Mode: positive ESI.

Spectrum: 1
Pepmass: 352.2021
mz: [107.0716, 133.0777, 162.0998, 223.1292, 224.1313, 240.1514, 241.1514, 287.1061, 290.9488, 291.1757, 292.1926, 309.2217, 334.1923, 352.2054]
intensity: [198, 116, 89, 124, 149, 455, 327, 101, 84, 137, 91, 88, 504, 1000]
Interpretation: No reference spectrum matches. Formula: undetermined. Losses from the precursor: H2O to 334.1923. Eluted at 251 s.

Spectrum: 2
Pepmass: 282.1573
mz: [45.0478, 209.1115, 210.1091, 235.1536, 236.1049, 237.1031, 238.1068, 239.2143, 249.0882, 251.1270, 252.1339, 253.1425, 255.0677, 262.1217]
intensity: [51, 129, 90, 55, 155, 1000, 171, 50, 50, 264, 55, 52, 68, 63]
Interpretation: Best ion formula, uncertain: C17H20N3O+. Eluted at 156 s.
Fragment ions: m/z 236.1049 C16H14NO+ (CH6N2 lost) | m/z 237.1031 C15H13N2O+ (C2H7N lost)

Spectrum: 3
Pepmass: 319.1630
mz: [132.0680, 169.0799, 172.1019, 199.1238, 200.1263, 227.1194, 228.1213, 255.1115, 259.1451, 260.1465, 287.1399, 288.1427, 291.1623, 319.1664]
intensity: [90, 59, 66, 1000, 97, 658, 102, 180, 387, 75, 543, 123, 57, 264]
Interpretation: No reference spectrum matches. Candidate ion formulas, none certain: C17H23N2O4+ 0.37. Losses from the precursor: CH4O to 287.1399, C2H4O2 to 259.1451. Eluted at 217 s.

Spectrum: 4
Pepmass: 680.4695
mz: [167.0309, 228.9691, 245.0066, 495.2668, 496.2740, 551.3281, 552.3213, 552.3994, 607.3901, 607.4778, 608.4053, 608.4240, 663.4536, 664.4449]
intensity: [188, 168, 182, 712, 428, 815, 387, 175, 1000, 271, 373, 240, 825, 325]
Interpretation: Best ion formula, uncertain: C42H67NO4P+. This scan alone may not settle the call. Eluted at 444 s.
Fragment ions: m/z 495.2668 C30H40O4P+ (C12H27N lost) | m/z 551.3281 C34H48O4P+ (C8H19N lost) | m/z 552.3213 C33H47NO4P+ (C9H20 lost) | m/z 607.3901 C38H56O4P+ (C4H11N lost) | m/z 608.4240 C38H59NO3P+ (C4H8O lost) | m/z 663.4536 C42H64O4P+ (NH3 lost) | m/z 664.4449 C41H63NO4P+ (CH4 lost)

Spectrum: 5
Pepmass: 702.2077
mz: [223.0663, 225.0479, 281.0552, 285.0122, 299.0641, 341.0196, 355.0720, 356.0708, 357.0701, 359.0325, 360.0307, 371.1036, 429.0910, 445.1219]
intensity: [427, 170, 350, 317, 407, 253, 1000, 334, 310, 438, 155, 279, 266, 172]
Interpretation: Reads as siloxane background ion. Eluted at 613 s.

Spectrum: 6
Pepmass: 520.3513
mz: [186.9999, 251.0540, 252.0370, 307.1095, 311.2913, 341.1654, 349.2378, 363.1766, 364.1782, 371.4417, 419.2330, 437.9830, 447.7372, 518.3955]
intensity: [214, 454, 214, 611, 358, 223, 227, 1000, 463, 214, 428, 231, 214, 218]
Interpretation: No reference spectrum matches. Formula: undetermined. Eluted at 598 s.

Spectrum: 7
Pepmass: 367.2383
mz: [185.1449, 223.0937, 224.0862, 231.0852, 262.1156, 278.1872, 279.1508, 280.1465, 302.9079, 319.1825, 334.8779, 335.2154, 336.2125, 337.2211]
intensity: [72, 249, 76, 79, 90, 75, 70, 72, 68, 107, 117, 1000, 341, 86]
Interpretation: Best ion formula, uncertain: C23H31N2O2+. Eluted at 350 s.
Fragment ions: m/z 278.1872 C20H24N+ (C3H7NO2 lost) | m/z 279.1508 C18H19N2O+ (C5H12O lost) | m/z 319.1825 C21H23N2O+ (C2H8O lost) | m/z 335.2154 C22H27N2O+ (CH4O lost)

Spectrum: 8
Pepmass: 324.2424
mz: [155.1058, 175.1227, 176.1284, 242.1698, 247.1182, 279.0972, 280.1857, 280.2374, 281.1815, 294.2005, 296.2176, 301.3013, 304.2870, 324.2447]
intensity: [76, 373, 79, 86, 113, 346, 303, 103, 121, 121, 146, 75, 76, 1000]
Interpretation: Likely 4-[4-(diethylamino)benzenecarboximidoyl]-N,N-diethylaniline, CCN(CC)c1ccc(C(=N)c2ccc(N(CC)CC)cc2)cc1 (C21H29N3, [M+H]+). Eluted at 333 s.

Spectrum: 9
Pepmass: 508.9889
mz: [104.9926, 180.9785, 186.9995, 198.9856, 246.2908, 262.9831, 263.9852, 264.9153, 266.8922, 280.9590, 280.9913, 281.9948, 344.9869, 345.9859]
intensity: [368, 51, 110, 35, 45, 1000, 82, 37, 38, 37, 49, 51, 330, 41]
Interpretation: Reads as inorganic or metal-containing ion. Eluted at 642 s.

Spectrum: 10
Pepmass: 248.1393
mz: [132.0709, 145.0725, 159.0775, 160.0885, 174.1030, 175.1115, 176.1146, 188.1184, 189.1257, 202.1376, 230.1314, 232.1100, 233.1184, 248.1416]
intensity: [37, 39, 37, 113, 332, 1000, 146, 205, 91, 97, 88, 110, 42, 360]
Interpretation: Best ion formula, uncertain: C13H18N3O2+. Eluted at 57 s.
Fragment ions: m/z 174.1030 C10H12N3+ (C3H6O2 lost) | m/z 175.1115 C12H15O+ (CH3N3O lost) | m/z 188.1184 C11H14N3+ (C2H4O2 lost) | m/z 230.1314 C13H16N3O+ (H2O lost) | m/z 232.1100 C12H14N3O2+ (CH4 lost) | m/z 248.1416 precursor

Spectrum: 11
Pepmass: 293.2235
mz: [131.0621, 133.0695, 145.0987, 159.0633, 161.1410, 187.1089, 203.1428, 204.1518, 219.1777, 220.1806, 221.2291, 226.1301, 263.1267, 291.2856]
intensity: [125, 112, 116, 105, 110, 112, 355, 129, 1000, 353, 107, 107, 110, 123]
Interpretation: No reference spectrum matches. Formula: undetermined. Eluted at 289 s.

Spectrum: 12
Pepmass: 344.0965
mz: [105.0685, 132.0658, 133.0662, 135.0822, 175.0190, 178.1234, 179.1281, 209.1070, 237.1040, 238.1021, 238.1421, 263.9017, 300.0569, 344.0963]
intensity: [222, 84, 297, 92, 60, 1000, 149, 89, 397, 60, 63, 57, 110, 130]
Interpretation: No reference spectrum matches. Candidate ion formulas, none certain: C15H22NO4S2+ 0.13. Eluted at 258 s.

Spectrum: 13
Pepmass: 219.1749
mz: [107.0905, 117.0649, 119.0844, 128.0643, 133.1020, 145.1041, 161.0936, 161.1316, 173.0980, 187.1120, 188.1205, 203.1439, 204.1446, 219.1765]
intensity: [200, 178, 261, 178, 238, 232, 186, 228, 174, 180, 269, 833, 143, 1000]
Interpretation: Composition C15H23O+; not identified further. Eluted at 276 s.

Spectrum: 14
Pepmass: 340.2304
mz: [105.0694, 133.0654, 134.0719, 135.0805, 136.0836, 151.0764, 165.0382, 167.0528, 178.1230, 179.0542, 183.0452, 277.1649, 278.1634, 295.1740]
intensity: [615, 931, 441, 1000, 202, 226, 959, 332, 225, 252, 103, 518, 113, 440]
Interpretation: C19H34NO2S+; most likely C19H33NO2S as [M+H]+. No structure assigned. Eluted at 279 s.
Fragment ions: m/z 105.0694 C8H9+ | m/z 133.0654 C9H9O+ | m/z 135.0805 C9H11O+ | m/z 151.0764 C9H11O2+ (C10H23NS lost) | m/z 165.0382 C9H9OS+ (C10H25NO lost) | m/z 167.0528 C9H11OS+ (C10H23NO lost) | m/z 178.1230 C11H16NO+ (C8H18OS lost) | m/z 179.0542 C10H11OS+ (C9H23NO lost) | m/z 277.1649 C17H25OS+ (C2H9NO lost) | m/z 295.1740 C17H27O2S+ (C2H7N lost)

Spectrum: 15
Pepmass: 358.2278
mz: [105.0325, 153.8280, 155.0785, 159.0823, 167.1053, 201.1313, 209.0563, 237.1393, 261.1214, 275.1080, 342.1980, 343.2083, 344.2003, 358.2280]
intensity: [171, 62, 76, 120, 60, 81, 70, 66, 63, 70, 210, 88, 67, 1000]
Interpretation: Best ion formula, uncertain: C24H28N3+. Eluted at 336 s.

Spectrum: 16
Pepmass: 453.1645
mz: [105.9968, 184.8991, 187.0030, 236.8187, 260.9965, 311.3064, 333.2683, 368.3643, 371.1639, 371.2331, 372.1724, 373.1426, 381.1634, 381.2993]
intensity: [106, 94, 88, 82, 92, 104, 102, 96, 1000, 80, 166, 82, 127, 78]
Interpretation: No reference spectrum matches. Candidate ion formulas, none certain: C22H30O8P+ 0.20. Eluted at 562 s.

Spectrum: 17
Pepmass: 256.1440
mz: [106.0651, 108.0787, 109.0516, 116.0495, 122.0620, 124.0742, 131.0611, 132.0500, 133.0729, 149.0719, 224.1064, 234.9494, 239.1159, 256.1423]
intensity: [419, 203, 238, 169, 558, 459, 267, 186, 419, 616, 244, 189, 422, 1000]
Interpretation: C15H18N3O+; most likely C15H17N3O as [M+H]+. No structure assigned. Eluted at 185 s.

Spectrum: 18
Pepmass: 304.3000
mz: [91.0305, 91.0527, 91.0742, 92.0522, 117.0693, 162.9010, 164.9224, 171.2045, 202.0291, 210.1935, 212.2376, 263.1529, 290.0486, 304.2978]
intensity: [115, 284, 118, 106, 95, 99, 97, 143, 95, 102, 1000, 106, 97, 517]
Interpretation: [M]+ of C21H38N; a weak lead is Benzododecinium, CCCCCCCCCCCC[N+](C)(C)Cc1ccccc1 or something close to it. Likely class: Benzene and substituted derivatives. Eluted at 602 s.
Fragment ions: m/z 91.0527 C7H7+ | m/z 117.0693 C9H9+ (C12H29N lost) | m/z 212.2376 C14H30N+ (C7H8 lost) | m/z 304.2978 precursor
Ranked candidates for C21H38N [M]+: Benzododecinium, CCCCCCCCCCCC[N+](C)(C)Cc1ccccc1 0.56 | benzyl-decyl-diethylazanium, CCCCCCCCCC[N+](CC)(CC)Cc1ccccc1 0.07 | other 0.37

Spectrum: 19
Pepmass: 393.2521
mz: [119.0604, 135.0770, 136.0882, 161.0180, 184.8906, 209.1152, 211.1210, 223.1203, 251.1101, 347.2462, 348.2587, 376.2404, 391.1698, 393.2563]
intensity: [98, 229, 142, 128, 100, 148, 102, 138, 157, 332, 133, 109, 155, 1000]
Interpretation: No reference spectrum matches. Formula: undetermined. Losses from the precursor: CH2O2 to 347.2462. Eluted at 281 s.

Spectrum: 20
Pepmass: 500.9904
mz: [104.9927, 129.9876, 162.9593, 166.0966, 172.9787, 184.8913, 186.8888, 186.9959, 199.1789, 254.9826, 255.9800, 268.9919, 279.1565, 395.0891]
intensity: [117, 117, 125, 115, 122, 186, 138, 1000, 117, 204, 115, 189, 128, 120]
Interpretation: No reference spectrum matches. Candidate ion formulas, none certain: C17H23BrKN2O4S2+ 0.39. Eluted at 544 s.

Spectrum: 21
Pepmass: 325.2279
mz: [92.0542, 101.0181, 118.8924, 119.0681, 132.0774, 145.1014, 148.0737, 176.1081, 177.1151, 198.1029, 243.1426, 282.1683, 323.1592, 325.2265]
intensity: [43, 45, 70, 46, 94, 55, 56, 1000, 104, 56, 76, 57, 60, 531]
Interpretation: Best ion formula, uncertain: C21H29N2O+. Eluted at 467 s.
Fragment ions: m/z 145.1014 C11H13+ (C10H16N2O lost) | m/z 176.1081 C11H14NO+ (C10H15N lost) | m/z 325.2265 precursor

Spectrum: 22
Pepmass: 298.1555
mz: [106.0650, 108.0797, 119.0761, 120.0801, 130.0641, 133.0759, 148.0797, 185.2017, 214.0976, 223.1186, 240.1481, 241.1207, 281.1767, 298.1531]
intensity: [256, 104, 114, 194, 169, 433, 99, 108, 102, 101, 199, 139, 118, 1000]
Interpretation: Best ion formula, uncertain: C17H20N3O2+. Eluted at 174 s.
Fragment ions: m/z 106.0650 C7H8N+ (C10H12N2O2 lost) | m/z 108.0797 C7H10N+ (C10H10N2O2 lost) | m/z 120.0801 C8H10N+ (C9H10N2O2 lost) | m/z 130.0641 C9H8N+ (C8H12N2O2 lost) | m/z 133.0759 C8H9N2+ (C9H11NO2 lost) | m/z 214.0976 C12H12N3O+ (C5H8O lost) | m/z 240.1481 C15H18N3+ (C2H2O2 lost) | m/z 241.1207 C16H17O2+ (CH3N3 lost) | m/z 298.1531 precursor
Ranked candidates for C17H19N3O2 [M+H]+: CNc1ccc(C=NOCC(=O)Nc2ccc(C)cc2)cc1 (in silico) 0.15 | other 0.85

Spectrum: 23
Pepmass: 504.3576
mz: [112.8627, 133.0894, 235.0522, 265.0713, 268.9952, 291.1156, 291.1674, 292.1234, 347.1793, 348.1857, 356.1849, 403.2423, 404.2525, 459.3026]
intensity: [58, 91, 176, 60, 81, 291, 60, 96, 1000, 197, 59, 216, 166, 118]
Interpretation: Best ion formula, uncertain: C32H46N3O2+. Eluted at 605 s.
Fragment ions: m/z 291.1156 C18H15N2O2+ | m/z 347.1793 C22H23N2O2+ (C10H23N lost) | m/z 403.2423 C26H31N2O2+ (C6H15N lost) | m/z 459.3026 C30H39N2O2+ (C2H7N lost)

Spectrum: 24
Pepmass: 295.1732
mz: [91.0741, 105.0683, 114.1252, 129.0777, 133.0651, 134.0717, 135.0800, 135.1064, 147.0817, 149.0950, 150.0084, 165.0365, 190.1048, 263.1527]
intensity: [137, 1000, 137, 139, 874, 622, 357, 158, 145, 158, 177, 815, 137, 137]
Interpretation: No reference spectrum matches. Formula: undetermined. Low-mass fragments fit 91.0741 C4H11O2+. Eluted at 279 s.

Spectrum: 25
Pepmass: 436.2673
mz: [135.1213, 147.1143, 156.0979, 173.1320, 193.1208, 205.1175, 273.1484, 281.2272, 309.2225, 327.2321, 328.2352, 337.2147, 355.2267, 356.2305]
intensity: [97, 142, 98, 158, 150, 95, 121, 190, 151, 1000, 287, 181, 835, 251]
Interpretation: Best ion formula, uncertain: C24H38NO6+. Eluted at 376 s.
Fragment ions: m/z 173.1320 C13H17+ | m/z 193.1208 C12H17O2+ | m/z 273.1484 C17H21O3+ (C7H17NO3 lost) | m/z 281.2272 C21H29+ (C3H9NO6 lost) | m/z 309.2225 C22H29O+ (C2H9NO5 lost) | m/z 327.2321 C22H31O2+ (C2H7NO4 lost) | m/z 337.2147 C23H29O2+ (CH9NO4 lost) | m/z 355.2267 C23H31O3+ (CH7NO3 lost)

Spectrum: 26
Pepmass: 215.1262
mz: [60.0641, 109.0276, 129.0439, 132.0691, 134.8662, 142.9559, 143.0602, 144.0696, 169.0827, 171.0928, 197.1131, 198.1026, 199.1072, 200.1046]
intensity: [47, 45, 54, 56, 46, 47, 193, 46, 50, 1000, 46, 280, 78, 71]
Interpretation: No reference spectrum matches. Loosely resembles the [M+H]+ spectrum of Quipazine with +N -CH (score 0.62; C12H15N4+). Candidate ion formulas, none certain: C12H15N4+ 0.80. If right, neutral C12H14N4, [M+H]+. If C12H15N4+: fragment formulas: 198.1026 C12H12N3+, 171.0928 C11H11N2+, 143.0602 C9H7N2+, 129.0439 C8H5N2+. Eluted at 165 s.

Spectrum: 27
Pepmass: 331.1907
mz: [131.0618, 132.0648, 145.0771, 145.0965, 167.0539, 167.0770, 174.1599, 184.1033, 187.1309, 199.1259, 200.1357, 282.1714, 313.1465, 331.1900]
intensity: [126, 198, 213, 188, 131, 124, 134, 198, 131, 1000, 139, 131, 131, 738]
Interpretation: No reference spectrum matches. Formula: undetermined. Low-mass fragments fit 174.1599 C8H20N3O+, 132.0648 C5H10NO3+. Eluted at 178 s.

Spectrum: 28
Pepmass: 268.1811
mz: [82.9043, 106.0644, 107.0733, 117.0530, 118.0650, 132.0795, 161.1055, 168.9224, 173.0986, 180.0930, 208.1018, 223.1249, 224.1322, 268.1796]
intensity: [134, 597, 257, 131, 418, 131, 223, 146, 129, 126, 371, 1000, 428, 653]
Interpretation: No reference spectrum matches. Candidate ion formulas, none certain: C17H22N3+ 0.75; C14H26N3S+ 0.24. If right, neutral C17H21N3, [M+H]+. If C17H22N3+: peaks explained: 223.1249 C15H15N2+, 161.1055 C10H13N2+, 132.0795 C9H10N+, 118.0650 C8H8N+, 106.0644 C7H8N+. Losses from the precursor: C2H7N to 223.1249. Eluted at 249 s.

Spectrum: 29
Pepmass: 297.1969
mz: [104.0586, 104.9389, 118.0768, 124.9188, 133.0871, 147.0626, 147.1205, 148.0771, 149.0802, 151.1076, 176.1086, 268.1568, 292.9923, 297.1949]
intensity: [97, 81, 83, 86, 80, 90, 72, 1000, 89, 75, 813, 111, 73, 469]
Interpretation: C19H25N2O+; most likely C19H24N2O as [M+H]+. No structure assigned. Eluted at 417 s.
Fragment ions: m/z 148.0771 C9H10NO+ (C10H15N lost) | m/z 176.1086 C11H14NO+ (C8H11N lost) | m/z 297.1949 precursor

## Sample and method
Mass spectrometer: impact
Preparation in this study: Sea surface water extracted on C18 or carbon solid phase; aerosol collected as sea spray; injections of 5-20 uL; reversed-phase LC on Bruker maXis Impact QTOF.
Sample: extract: carbon solid-phase filter; material: sea surface water; method: injection 20 uL
Dataset: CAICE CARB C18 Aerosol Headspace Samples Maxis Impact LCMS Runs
